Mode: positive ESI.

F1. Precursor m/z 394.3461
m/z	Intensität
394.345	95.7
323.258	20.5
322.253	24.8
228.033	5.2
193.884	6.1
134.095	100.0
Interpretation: [M+H]+ of C28H43N; best candidate, uncertain: DODPA, CC(C)(C)CC(C)(C)c1ccc(Nc2ccc(C(C)(C)CC(C)(C)C)cc2)cc1. Class: Benzene and substituted derivatives. It comes off at 10.3 min.
Assigned peaks: 134.095 = C9H12N+; 322.253 = C23H32N+ loss of C5H12; 394.345 = C28H44N+ (precursor)
Ranked candidates for C28H43N [M+H]+: 0.70 DODPA, CC(C)(C)CC(C)(C)c1ccc(Nc2ccc(C(C)(C)CC(C)(C)C)cc2)cc1; 0.12 CCCCCC(C)(C)c1ccc(Nc2ccc(C(C)(C)CCCCC)cc2)cc1; 0.04 CCC(C)(C)C(C)(C)c1ccc(Nc2ccc(C(C)(C)C(C)(C)CC)cc2)cc1; 0.14 not listed

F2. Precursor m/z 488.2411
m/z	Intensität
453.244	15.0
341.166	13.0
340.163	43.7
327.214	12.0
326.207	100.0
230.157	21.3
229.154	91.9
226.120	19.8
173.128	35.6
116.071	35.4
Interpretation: Low-mass fragments fit 116.071 C5H10NO2+. It comes off at 3.8 min.

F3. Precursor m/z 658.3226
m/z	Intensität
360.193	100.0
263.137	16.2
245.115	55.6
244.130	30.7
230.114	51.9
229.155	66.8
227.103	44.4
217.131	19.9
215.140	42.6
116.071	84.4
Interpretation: Low-mass fragments fit 116.071 C5H10NO2+. It comes off at 3.9 min.

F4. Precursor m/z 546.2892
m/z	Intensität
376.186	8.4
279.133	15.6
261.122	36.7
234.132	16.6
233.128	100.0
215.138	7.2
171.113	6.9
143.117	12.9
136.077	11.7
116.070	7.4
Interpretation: Tentatively CC(N)C(=O)NC(C(=O)N1CCCC1C(=O)NC(Cc1ccc(O)cc1)C(=O)N1CCCC1C(=O)O)C(C)C or a related isomer (C27H39N5O7, [M+H]+). Class: Polypeptides. It comes off at 3.0 min.
Assigned peaks: 116.070 = C5H10NO2+; 136.077 = C8H10NO+; 143.117 = C7H15N2O+; 171.113 = C8H15N2O2+; 215.138 = C10H19N2O3+; 233.128 = C13H17N2O2+
Ranked candidates for C27H39N5O7 [M+H]+: 0.62 CC(N)C(=O)NC(C(=O)N1CCCC1C(=O)NC(Cc1ccc(O)cc1)C(=O)N1CCCC1C(=O)O)C(C)C; 0.38 not listed

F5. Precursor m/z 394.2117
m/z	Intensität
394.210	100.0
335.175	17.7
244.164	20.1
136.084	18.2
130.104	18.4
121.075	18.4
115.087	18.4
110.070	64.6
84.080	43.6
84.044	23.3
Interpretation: Low-mass fragments fit 115.087 C5H11N2O+, 84.080 C5H10N+. Possible markers: 84.080 (lysine or pipecolate immonium). It comes off at 2.9 min.

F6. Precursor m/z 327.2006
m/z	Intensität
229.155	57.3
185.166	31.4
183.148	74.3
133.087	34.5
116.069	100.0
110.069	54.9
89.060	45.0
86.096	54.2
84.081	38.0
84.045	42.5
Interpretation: Low-mass fragments fit 116.069 C5H10NO2+, 89.060 C4H9O2+, 86.096 C5H12N+, 84.081 C5H10N+, 84.045 C4H6NO+. Possible markers: 89.060 (polyethylene glycol unit), 86.096 (leucine or isoleucine immonium), 84.081 (lysine or pipecolate immonium). It comes off at 2.6 min.

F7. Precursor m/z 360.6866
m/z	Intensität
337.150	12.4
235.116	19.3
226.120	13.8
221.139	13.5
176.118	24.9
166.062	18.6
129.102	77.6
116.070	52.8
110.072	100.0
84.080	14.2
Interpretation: Low-mass fragments fit 116.070 C5H10NO2+, 84.080 C5H10N+. It comes off at 2.3 min.

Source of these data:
Mass spectrometer: maXis
Time: 6 h
Setting: bioreactor
Dataset: Bile Acid Bioreactor Samples
